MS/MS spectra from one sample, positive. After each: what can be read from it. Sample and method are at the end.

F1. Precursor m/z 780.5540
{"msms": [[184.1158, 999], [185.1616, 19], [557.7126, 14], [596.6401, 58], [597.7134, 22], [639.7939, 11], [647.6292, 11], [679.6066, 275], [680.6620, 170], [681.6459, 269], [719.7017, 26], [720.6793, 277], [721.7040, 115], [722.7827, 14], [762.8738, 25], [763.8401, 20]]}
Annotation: Ion formula probably C44H79NO8P+. This scan alone may not settle the call. Much of the strong signal is not assigned to this ion. Retention 51.3 min.

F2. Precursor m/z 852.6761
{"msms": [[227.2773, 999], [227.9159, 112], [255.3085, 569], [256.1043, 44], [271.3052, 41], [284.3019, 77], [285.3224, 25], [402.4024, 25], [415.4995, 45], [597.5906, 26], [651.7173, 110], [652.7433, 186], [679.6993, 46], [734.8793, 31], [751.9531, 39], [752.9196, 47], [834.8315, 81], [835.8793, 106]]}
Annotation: The ion is C46H94NO12+. This scan alone may not settle the call. Much of the strong signal is not assigned to this ion. Retention 51.3 min.

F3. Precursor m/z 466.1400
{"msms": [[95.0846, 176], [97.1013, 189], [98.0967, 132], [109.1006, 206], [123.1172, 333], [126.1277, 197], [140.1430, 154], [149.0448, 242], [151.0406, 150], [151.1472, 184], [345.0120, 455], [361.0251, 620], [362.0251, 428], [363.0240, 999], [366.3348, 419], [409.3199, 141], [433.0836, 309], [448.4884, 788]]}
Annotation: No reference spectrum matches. Formula: undetermined. Low-mass fragments fit 140.1430 C9H18N+, 126.1277 C8H16N+, 123.1172 C9H15+, 109.1006 C8H13+, 98.0967 C6H12N+, 97.1013 C7H13+. Retention 51.4 min.

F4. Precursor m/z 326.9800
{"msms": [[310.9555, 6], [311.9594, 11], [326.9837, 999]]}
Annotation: Likely inorganic or metal-containing ion. This scan alone may not settle the call. (p = 0.76). Retention 51.4 min.

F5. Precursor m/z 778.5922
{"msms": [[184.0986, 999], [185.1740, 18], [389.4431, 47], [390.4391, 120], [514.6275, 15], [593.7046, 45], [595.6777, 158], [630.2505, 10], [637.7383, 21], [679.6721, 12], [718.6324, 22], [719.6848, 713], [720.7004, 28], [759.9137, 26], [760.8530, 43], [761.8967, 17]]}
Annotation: Ion formula probably C42H85NO9P+. This scan alone may not settle the call. Retention 51.7 min.

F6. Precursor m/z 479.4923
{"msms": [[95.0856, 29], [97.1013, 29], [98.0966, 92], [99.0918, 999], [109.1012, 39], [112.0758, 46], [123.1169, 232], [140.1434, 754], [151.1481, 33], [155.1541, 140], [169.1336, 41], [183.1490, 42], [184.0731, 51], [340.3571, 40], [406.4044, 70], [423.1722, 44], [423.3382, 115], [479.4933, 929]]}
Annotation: Ion C31H63N2O+, likely [M+H]+ of C31H62N2O; structure open. (p = 0.90). Retention 51.7 min.
Possible structures for C31H62N2O [M+H]+ (probability): CCCCCCCCCCCCCCCCCCCCCC(=O)NC1CC(C)(C)NC(C)(C)C1 (in silico): 18% | not listed: 82%
Annotated peaks: m/z 479.4933 precursor | m/z 406.4044 C27H52NO+ (loss of C4H11N) | m/z 340.3571 C22H46NO+ | m/z 183.1490 C10H19N2O+ | m/z 169.1336 C9H17N2O+ | m/z 155.1541 C9H19N2+ | m/z 140.1434 C9H18N+ | m/z 123.1169 C9H15+ | m/z 112.0758 C6H10NO+ | m/z 99.0918 C5H11N2+ | m/z 98.0966 C6H12N+

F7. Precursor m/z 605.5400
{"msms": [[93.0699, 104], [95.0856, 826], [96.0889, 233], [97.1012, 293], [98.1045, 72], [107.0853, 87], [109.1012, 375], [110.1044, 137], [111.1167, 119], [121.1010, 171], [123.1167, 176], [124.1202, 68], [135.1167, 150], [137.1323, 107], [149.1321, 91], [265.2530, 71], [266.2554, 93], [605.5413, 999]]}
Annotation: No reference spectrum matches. Ranked ion formulas (unconfirmed): C39H74O2P+ (71% of fragment height); C41H69N2O+ (71% of fragment height). If right, neutral C39H73O2P, [M+H]+. Low-mass fragments fit 149.1321 C11H17+, 137.1323 C10H17+, 135.1167 C10H15+, 123.1167 C9H15+, 121.1010 C9H13+, 111.1167 C8H15+, 109.1012 C8H13+, 107.0853 C8H11+, 97.1012 C7H13+, 95.0856 C7H11+, 93.0699 C7H9+. Retention 51.8 min.

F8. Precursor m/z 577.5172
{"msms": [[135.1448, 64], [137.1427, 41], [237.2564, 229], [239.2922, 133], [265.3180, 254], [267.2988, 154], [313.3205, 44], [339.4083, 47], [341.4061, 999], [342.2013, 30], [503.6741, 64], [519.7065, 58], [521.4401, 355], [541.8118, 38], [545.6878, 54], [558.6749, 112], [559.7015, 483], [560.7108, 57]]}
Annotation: Ion formula probably C37H69O4+. Retention 51.8 min.

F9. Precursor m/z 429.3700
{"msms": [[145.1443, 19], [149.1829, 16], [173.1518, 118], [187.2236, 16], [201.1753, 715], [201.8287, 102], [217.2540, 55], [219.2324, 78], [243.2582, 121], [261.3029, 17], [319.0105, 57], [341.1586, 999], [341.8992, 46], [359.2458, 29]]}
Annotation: Likely siloxane background ion. This scan alone may not settle the call. (p = 0.93). Retention 51.8 min.

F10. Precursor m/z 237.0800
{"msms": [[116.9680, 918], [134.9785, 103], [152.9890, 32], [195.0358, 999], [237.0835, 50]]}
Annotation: Probably not a sample metabolite as such: calcium adduct ion, CaC8H21O3S+. (p = 0.93). Retention 51.9 min.

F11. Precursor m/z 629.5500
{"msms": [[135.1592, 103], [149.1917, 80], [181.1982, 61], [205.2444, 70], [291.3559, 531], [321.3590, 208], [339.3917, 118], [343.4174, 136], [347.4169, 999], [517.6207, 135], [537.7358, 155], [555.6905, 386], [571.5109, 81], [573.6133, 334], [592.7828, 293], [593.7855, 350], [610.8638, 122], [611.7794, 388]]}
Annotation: The ion is C41H73O4+. This scan alone may not settle the call. Retention 51.9 min.

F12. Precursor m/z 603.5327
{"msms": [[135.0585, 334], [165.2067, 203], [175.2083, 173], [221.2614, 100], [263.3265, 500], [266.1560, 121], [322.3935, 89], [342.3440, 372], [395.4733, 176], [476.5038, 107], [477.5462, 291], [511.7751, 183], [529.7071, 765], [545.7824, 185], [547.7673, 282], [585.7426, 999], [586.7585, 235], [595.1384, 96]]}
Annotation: Ion formula probably C39H71O4+. This scan alone may not settle the call. Retention 52.0 min.

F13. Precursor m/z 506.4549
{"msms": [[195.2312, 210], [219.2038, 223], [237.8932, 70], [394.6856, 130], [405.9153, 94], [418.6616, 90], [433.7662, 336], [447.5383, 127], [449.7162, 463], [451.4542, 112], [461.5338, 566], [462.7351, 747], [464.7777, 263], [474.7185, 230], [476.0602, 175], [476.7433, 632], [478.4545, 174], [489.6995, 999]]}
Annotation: The ion is C32H60NO3+. This scan alone may not settle the call. Retention 52.0 min.

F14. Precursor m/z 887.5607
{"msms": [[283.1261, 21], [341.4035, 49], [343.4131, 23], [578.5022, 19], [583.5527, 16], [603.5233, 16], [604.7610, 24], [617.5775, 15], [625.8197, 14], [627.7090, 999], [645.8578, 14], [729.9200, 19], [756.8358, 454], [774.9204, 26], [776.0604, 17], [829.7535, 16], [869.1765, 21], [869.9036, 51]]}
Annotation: Ion formula probably C47H84O13P+. This scan alone may not settle the call. Much of the strong signal is not assigned to this ion. Retention 52.0 min.

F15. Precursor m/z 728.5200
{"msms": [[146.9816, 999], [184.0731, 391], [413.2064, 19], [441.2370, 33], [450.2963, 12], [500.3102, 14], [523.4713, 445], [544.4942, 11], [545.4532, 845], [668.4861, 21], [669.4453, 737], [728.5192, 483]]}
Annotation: Ion C38H76NNaO8P+, likely [M+Na]+ of C38H76NO8P; structure open. Class: Glycerophospholipids. (p = 0.89). Retention 52.0 min.
Annotated peaks: m/z 728.5192 precursor | m/z 669.4453 C35H67NaO8P+ (loss of C3H9N) | m/z 146.9816 C2H5NaO4P+

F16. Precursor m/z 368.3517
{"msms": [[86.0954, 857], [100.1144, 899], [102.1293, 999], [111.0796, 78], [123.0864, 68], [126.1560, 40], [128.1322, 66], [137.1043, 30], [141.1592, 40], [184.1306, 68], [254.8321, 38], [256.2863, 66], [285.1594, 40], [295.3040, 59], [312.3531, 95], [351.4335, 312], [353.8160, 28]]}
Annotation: The ion is C23H46NO2+. Much of the strong signal is not assigned to this ion. Retention 52.1 min.

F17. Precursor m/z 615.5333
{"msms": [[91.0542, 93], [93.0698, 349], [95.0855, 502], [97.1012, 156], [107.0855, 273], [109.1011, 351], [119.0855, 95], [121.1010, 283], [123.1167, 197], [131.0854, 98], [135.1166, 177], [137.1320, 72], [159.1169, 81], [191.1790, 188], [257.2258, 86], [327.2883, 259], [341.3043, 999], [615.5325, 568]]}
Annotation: Ion formula probably C40H71O4+. (p = 0.87). Retention 52.1 min.
Annotated peaks: m/z 615.5325 precursor | m/z 341.3043 C21H41O3+ | m/z 327.2883 C20H39O3+ | m/z 257.2258 C19H29+ | m/z 191.1790 C14H23+ | m/z 159.1169 C12H15+ | m/z 137.1320 C10H17+ | m/z 135.1166 C10H15+ | m/z 131.0854 C10H11+ | m/z 123.1167 C9H15+ | m/z 121.1010 C9H13+ | m/z 119.0855 C9H11+ | m/z 109.1011 C8H13+ | m/z 107.0855 C8H11+ | m/z 97.1012 C7H13+ | m/z 95.0855 C7H11+ | m/z 93.0698 C7H9+ | m/z 91.0542 C7H7+

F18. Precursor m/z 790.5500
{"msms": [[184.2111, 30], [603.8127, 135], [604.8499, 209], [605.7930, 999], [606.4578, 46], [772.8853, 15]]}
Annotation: Ion formula probably C42H79NO10P+. The selected precursor is its M+2 isotope peak. Retention 52.2 min.

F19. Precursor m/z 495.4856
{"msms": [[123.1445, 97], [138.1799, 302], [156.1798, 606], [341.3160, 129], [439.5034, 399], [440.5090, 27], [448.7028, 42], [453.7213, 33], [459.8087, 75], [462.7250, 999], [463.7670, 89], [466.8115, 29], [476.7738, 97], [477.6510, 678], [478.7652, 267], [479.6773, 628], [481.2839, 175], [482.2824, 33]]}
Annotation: The ion is C31H63N2O2+. This scan alone may not settle the call. Much of the strong signal is not assigned to this ion. Retention 52.2 min.

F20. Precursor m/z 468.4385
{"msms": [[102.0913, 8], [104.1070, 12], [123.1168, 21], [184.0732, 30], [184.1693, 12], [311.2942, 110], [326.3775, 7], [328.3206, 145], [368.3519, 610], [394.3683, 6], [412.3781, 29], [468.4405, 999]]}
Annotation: Likely CCCCCCCCCCCCCCCCCC(=O)OCCN1C(C)(C)CC(O)CC1(C)C or a close isomer (C29H57NO3, [M+H]+). Class: Fatty Acyls. (p = 0.74). Retention 52.2 min.
Possible structures for C29H57NO3 [M+H]+ (probability): CCCCCCCCCCCCCCCCCC(=O)OCCN1C(C)(C)CC(O)CC1(C)C: 74% | not listed: 26%
Annotated peaks: m/z 468.4405 precursor | m/z 412.3781 C25H50NO3+ (loss of C4H8) | m/z 368.3519 C23H46NO2+ | m/z 328.3206 C20H42NO2+ | m/z 311.2942 C20H39O2+

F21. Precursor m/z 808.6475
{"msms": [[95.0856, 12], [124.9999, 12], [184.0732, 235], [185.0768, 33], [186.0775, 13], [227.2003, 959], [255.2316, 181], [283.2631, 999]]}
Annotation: Likely CCCCCCCCCCCCCCCC(=O)OCCOCCOCCOCCOCCOCCOCCOCCOC(=O)CCCCCCCCCCC or a close isomer (C44H86O11, [M+NH4]+). Class: Glycerolipids. (p = 0.79). Retention 52.3 min.
Possible structures for C44H86O11 [M+NH4]+ (probability): CCCCCCCCCCCCCCCC(=O)OCCOCCOCCOCCOCCOCCOCCOCCOC(=O)CCCCCCCCCCC: 79% | not listed: 21%
Annotated peaks: m/z 283.2631 C18H35O2+ | m/z 255.2316 C16H31O2+ | m/z 227.2003 C14H27O2+ | m/z 184.0732 C9H12O4+•

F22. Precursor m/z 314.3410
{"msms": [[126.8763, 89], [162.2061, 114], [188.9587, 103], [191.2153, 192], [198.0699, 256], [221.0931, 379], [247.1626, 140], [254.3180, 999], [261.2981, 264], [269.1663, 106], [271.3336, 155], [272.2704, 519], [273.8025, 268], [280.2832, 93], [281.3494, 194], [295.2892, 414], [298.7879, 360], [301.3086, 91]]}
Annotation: Ion formula probably C20H44NO+. This scan alone may not settle the call. Much of the strong signal is not assigned to this ion. Retention 52.3 min.

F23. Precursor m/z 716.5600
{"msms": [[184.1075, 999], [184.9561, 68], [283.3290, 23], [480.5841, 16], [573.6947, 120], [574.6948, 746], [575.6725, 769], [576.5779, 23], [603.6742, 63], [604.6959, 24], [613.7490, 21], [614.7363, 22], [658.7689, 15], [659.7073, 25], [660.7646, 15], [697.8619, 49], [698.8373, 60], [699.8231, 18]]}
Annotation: Ion formula probably C40H79NO7P+. This scan alone may not settle the call. Much of the strong signal is not assigned to this ion. Retention 52.4 min.

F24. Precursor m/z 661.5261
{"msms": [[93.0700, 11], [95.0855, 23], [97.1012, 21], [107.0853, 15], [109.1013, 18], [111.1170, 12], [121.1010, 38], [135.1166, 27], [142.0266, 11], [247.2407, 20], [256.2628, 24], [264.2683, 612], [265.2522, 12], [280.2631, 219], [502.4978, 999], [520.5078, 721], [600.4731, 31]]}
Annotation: Probably PE-Cer 34:1;O2, C36H73N2O6P, as [M+H]+. (p = 0.83). Retention 52.5 min.
Annotated peaks: m/z 520.5078 C34H66NO2+ | m/z 502.4978 C34H64NO+ | m/z 280.2631 C18H34NO+ | m/z 264.2683 C18H34N+

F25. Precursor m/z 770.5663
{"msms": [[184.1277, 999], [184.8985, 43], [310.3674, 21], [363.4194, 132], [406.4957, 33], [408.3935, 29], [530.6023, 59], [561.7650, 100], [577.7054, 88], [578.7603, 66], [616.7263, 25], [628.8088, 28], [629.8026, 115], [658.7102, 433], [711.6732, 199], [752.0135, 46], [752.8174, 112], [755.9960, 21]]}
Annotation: Ion formula probably C43H81NO8P+. Much of the strong signal is not assigned to this ion. Retention 52.5 min.

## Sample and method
Sample origin: Homo sapiens
Instrument: LTQ Orbitrap Velos
Preparation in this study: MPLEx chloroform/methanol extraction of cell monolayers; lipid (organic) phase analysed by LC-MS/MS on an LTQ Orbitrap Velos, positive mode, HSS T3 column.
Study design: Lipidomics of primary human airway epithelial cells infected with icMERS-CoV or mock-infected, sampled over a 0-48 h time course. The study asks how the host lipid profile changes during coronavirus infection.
Sample metadata: treatment: mock infection; method: lipidomics LC-MS/MS positive mode, HSS T3 column, LTQ Orbitrap Velos; time: 24 h; material: primary human airway epithelial cells
Project: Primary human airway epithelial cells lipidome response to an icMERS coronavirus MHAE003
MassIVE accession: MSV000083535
